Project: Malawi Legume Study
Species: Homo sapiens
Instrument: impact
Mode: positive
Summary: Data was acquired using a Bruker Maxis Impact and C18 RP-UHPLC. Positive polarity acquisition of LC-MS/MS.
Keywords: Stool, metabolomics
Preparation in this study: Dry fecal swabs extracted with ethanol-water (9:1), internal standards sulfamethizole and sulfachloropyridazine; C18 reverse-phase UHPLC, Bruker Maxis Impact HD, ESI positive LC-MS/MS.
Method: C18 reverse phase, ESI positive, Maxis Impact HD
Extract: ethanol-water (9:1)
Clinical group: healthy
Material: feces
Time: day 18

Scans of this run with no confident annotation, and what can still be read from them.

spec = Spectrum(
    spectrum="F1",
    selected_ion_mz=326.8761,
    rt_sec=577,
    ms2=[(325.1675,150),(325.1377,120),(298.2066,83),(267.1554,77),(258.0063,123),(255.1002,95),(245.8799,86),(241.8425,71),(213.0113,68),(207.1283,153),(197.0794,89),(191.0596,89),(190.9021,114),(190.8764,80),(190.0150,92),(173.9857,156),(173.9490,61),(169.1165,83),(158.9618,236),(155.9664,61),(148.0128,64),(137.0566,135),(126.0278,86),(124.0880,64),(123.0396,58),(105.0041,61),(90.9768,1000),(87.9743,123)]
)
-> Reads as salt cluster ion (C2H6O6Cl2Na4K+). This scan alone may not settle the call.

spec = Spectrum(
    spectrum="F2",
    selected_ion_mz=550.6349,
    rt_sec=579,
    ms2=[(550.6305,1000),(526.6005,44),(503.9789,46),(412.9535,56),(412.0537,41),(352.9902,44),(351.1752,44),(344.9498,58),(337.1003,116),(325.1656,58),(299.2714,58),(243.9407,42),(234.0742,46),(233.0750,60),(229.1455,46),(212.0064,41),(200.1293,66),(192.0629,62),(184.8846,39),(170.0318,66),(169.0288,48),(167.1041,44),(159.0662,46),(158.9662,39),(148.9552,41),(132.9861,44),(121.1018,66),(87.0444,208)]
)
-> By mass alone: 121.1018 C9H13+, 87.0444 C4H7O2+.

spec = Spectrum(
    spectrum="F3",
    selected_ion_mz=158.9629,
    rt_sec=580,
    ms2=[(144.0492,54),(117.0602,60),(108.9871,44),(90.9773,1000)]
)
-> Reads as salt cluster ion (C2H2O4Na3+). This scan alone may not settle the call.

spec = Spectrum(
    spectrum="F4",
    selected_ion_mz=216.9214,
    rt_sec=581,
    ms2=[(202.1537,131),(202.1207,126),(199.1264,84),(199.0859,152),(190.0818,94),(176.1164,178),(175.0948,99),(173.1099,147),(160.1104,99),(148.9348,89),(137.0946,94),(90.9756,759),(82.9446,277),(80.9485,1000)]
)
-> Tentative composition C5H4Cl3O3+. This scan alone may not settle the call.

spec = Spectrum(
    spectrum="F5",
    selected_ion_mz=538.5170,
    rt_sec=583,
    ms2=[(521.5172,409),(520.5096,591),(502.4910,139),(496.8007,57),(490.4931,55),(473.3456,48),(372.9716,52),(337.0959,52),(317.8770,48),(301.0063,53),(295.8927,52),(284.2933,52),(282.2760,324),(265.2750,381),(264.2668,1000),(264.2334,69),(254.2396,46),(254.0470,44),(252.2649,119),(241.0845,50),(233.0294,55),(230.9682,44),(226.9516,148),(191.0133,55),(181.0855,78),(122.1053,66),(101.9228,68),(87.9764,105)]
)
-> Ion formula C34H68NO3+; adduct and structure open. This scan alone may not settle the call.

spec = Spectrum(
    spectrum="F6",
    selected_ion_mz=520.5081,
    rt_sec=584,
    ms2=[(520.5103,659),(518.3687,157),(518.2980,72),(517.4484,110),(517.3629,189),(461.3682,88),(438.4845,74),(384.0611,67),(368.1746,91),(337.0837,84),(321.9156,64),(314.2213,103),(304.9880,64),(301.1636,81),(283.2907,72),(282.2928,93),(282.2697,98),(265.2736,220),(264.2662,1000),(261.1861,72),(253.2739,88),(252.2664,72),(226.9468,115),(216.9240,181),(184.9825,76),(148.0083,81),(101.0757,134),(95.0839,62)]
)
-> Tentative composition C34H66NO2+.

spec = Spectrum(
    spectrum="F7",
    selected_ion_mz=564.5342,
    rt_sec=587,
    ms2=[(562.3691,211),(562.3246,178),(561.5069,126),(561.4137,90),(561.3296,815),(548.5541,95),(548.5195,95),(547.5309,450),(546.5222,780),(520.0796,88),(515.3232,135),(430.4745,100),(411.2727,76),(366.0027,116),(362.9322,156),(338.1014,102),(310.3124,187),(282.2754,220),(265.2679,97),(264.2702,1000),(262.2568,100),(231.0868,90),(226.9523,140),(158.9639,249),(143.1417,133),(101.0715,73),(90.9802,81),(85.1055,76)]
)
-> Ion formula C36H70NO3+; adduct and structure open.

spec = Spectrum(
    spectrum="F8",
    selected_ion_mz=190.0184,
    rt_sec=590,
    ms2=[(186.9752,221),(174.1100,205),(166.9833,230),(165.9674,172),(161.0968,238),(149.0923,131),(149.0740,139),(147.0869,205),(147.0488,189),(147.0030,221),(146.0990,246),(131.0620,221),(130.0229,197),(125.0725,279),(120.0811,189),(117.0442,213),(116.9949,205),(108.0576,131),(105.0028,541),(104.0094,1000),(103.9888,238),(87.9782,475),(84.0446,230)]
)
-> By mass alone: 117.0442 C7H5N2+, 84.0446 C4H6NO+. Often a marker: 84.0446 (glutamate or glutamine fragment); isomers are possible.
